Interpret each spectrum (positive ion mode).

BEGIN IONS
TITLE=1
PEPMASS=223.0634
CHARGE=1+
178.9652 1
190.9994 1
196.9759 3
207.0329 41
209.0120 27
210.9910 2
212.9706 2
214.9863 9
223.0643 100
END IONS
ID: Likely siloxane background ion. Confidence 0.95. It comes off at 28.5 min.

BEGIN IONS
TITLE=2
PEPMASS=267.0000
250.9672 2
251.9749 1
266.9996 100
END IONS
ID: Likely inorganic or metal-containing ion. A better scan would help confirm this. Confidence 0.78. It comes off at 28.5 min.

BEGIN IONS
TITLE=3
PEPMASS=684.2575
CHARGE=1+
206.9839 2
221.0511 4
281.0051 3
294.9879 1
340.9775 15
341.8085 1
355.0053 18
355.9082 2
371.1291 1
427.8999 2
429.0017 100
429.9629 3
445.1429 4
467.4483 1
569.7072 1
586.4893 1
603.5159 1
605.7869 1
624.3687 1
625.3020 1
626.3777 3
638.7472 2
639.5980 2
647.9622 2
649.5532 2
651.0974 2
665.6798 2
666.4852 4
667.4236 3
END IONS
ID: Likely siloxane background ion. A better scan would help confirm this. Confidence 0.93. It comes off at 28.6 min.

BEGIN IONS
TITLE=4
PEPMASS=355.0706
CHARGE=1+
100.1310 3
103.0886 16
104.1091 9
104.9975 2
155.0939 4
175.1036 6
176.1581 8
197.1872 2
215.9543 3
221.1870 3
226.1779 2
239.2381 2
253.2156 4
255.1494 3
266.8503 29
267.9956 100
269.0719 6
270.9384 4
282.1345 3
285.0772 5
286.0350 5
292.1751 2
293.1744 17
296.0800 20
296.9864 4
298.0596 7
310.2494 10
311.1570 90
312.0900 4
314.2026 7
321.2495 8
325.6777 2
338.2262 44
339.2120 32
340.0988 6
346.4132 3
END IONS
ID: Likely siloxane background ion. A better scan would help confirm this. Confidence 0.92. It comes off at 28.3 min.

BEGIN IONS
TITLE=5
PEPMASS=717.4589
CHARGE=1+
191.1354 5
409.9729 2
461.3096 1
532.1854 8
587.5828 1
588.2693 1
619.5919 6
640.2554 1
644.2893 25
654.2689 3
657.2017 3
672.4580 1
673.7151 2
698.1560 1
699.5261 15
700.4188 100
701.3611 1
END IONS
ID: Ion formula probably C42H61N4O6+. A better scan would help confirm this. It comes off at 27.8 min.

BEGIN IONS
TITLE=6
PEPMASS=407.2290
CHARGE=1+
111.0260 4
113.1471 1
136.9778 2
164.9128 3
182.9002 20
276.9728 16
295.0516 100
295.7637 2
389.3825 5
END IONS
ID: Ion formula C20H39O4S2+; adduct and structure open. A better scan would help confirm this. Some main peaks are unassigned, so the spectrum may be mixed. It comes off at 27.9 min.

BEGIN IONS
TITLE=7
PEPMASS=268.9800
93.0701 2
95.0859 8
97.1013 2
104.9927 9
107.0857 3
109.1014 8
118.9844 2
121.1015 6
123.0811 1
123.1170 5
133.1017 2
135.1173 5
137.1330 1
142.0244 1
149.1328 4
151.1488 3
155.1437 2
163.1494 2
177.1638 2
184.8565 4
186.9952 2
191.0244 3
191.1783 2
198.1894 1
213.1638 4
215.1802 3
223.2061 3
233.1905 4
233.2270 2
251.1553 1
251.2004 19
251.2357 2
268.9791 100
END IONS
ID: No formula scored well. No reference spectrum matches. It comes off at 28.2 min.

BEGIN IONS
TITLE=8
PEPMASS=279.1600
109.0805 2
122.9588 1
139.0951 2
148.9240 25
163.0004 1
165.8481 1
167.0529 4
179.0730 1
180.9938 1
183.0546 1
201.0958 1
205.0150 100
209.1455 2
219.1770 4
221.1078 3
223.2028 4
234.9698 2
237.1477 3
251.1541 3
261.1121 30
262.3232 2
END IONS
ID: Ion formula C16H23O4+; adduct and structure open. A better scan would help confirm this. Some main peaks are unassigned, so the spectrum may be mixed. It comes off at 28.1 min.

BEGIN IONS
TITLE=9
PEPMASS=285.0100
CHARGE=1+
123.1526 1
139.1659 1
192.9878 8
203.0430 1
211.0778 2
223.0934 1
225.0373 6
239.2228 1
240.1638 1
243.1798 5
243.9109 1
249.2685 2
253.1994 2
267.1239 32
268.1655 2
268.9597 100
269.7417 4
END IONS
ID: Likely inorganic or metal-containing ion. A better scan would help confirm this. Confidence 0.78. It comes off at 28.5 min.

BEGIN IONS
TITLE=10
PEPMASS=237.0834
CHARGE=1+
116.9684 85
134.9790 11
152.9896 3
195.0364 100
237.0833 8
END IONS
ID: Probably not a sample metabolite as such: calcium adduct ion, CaC8H21O3S+. Confidence 0.93. It comes off at 28.4 min.

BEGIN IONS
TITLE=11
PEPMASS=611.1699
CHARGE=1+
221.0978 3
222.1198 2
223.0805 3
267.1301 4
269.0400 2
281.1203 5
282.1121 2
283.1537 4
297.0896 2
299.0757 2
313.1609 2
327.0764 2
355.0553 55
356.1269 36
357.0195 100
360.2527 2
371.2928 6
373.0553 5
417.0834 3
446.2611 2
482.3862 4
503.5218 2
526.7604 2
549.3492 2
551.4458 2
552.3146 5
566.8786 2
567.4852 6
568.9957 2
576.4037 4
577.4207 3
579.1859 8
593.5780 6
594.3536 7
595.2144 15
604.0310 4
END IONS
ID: Likely siloxane background ion. A better scan would help confirm this. Confidence 0.93. It comes off at 28.6 min.

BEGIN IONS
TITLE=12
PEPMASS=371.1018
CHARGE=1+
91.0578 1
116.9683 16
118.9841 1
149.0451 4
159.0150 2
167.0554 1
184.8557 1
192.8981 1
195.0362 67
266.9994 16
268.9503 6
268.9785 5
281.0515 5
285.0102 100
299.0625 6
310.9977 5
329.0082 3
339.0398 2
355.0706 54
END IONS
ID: Likely siloxane background ion. Confidence 0.95. It comes off at 28.5 min.

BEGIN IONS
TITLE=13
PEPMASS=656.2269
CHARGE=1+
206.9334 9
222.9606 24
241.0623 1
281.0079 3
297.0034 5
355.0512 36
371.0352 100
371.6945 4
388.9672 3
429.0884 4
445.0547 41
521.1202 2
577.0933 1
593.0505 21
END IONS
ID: Likely siloxane background ion. A better scan would help confirm this. Confidence 0.93. It comes off at 28.3 min.

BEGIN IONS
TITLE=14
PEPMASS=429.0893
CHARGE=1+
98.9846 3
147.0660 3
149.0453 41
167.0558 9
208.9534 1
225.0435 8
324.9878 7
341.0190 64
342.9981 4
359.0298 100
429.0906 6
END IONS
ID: Likely siloxane background ion. Confidence 0.95. It comes off at 28.6 min.

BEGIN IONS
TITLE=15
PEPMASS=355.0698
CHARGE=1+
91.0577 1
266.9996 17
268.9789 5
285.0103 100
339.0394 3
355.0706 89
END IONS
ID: Likely siloxane background ion. Confidence 0.95. It comes off at 28.7 min.

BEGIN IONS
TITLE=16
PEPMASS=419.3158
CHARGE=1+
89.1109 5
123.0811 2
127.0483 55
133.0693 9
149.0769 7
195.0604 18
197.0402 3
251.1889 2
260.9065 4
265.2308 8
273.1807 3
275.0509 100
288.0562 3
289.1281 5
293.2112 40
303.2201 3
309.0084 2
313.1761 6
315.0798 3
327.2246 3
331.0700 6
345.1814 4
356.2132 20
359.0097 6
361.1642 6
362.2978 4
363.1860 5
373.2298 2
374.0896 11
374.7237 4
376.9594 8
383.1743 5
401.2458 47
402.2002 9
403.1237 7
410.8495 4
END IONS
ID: Ion formula probably C26H43O4+. Some main peaks are unassigned, so the spectrum may be mixed. It comes off at 28.2 min.

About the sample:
Sample origin: Mus musculus
MS platform: LTQ Orbitrap Velos
Run details: treatment: mock infection (PBS); time: 2 days; material: lung; method: lipidomics LC-MS/MS positive mode, LTQ Orbitrap Velos
Title: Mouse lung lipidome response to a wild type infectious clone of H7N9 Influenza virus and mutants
Tags: omics, lipidomics, H7N9
MassIVE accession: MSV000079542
